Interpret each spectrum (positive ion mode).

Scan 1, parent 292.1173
67.0542 7 C5H7+
95.0489 5 C6H7O+ (loss of C9H11NO4)
97.0647 14 C6H9O+ (loss of C9H9NO4)
167.0857 6 C13H11+ (loss of C2H7NO5)
171.0802 14 C12H11O+ (loss of C3H7NO4)
173.0231 18
175.0387 53 C10H7O3+ (loss of C5H11NO2)
185.0959 32 C13H13O+ (loss of C2H5NO4)
187.0383 4
189.0544 24 C11H9O3+ (loss of C4H9NO2)
195.0804 17 C14H11O+ (loss of CH7NO4)
201.0179 8
207.0289 4
211.0752 14 C14H11O2+ (loss of CH7NO3)
213.0907 100 C14H13O2+ (loss of CH5NO3)
214.0942 8
215.0344 4 C12H7O4+ (loss of C3H11NO)
229.0858 7 C14H13O3+ (loss of CH5NO2)
231.1015 5 C14H15O3+ (loss of CH3NO2)
239.0699 20 C15H11O3+ (loss of 2 H2O + NH3)
257.0803 28 C15H13O4+ (loss of H2O + NH3)
275.0907 4 C15H15O5+ (loss of NH3)
What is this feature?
Likely formula C15H14O5 ([M+NH4]+, ion C15H18NO5+). (p = 0.89). It comes off at 9.4 min.

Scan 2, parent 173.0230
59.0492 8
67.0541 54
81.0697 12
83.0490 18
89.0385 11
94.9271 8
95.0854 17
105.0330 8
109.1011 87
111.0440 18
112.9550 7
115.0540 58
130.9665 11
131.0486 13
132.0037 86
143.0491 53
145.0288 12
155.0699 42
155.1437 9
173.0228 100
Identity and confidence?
Ion formula probably C10H5O3+. Possibly formed in the source. Much of the strong signal is not assigned to this ion. It comes off at 9.4 min.

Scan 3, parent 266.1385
83.0854 8 C6H11+ (loss of C8H9NO4)
98.9839 5
133.0283 6 C8H5O2+ (loss of C6H15NO2)
149.0232 37 C8H5O3+ (loss of C6H15NO)
167.0853 15 C13H11+ (loss of CH9NO4)
171.0805 5 C12H11O+ (loss of C2H9NO3)
175.0389 2
177.0909 4 C11H13O2+ (loss of C3H7NO2)
185.0955 8 C13H13O+ (loss of CH7NO3)
195.0803 100 C14H11O+ (loss of H9NO3)
196.0838 8
211.0750 2
213.0909 15 C14H13O2+ (loss of 2 H2O + NH3)
217.0855 3
231.1018 2
Annotation?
Ion formula probably C14H20NO4+. (p = 0.77). It comes off at 9.4 min.

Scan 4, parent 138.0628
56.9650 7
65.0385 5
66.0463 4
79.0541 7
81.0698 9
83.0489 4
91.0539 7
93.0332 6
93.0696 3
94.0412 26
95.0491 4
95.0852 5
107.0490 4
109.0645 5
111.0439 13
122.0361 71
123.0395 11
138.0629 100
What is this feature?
No confident formula. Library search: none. It comes off at 9.4 min.

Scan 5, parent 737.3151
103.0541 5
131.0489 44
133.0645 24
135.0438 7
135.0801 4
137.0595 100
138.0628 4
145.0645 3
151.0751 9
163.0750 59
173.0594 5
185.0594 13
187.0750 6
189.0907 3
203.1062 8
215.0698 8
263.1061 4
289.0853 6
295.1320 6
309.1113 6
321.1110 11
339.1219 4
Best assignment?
Low-mass fragments fit 103.0541 C8H7+. Candidate ion formulas, none certain: C40H49O13+ 0.12. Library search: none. It comes off at 9.4 min.

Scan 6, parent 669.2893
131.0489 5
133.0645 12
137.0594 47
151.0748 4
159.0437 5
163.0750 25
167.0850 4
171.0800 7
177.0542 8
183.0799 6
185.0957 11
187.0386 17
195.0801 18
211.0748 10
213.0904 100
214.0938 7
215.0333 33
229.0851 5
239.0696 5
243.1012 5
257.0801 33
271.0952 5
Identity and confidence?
Candidate ion formulas, none certain: C36H45O12+ 0.18. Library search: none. It comes off at 9.4 min.

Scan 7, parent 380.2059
103.0540 3
121.0646 3
131.0489 6 C9H7O+
133.0645 25 C9H9O+
135.0801 5 C9H11O+
137.0594 100 C8H9O2+
138.0627 4
145.0644 4
151.0750 7 C9H11O2+
163.0750 49 C10H11O2+
164.0792 2
175.0752 2
189.0906 3
203.1062 7 C13H15O2+ (loss of C7H15NO4)
263.1060 3
295.1322 3
Which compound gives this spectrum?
Tentatively Secoisolariciresinol, COc1cc(CC(CO)C(CO)Cc2ccc(O)c(OC)c2)ccc1O or a related isomer (C20H26O6, [M+NH4]+). Class: Dibenzylbutane lignans. (p = 0.60). It comes off at 9.4 min.
Possible structures for C20H26O6 [M+NH4]+ (probability): 0.23 Secoisolariciresinol, COc1cc(CC(CO)C(CO)Cc2ccc(O)c(OC)c2)ccc1O; 0.04 Tetrahydrodehydrodiconiferyl alcohol, COc1cc(CC(CO)c2cc(CCCO)cc(OC)c2O)ccc1O; 0.73 something else

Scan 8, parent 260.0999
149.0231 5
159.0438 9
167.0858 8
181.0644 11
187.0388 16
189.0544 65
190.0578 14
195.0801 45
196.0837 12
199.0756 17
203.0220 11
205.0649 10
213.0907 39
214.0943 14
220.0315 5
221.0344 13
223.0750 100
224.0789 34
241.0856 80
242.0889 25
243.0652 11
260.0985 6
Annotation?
Likely calcium adduct ion: CaC10H22NO2S+. (p = 0.81). It comes off at 9.4 min.

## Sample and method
Organisms in the study include: Bacteria, Fungi
Instrument: Q Exactive Plus
Study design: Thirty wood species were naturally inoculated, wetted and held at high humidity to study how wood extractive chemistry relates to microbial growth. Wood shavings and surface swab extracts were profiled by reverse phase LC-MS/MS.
Extract: 50% methanol soak
Material: wood shavings extract
Method: reverse phase LC-MS/MS, Q Exactive Plus
Project: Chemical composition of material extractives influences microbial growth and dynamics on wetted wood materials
